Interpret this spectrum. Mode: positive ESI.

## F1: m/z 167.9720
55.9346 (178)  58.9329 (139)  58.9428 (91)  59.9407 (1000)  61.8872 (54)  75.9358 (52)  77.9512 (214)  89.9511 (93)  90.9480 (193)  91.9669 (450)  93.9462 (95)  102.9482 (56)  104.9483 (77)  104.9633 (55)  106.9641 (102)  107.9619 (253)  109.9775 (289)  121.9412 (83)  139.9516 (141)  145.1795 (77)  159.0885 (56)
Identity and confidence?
Likely inorganic or metal-containing ion. Observed at 22.1 min.

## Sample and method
Instrument: Orbitrap ID-X
Preparation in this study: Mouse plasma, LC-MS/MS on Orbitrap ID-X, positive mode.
Run type: pooled QC
Method: positive mode, Orbitrap ID-X
Title: Snake Metabolomics bothrops Daboia
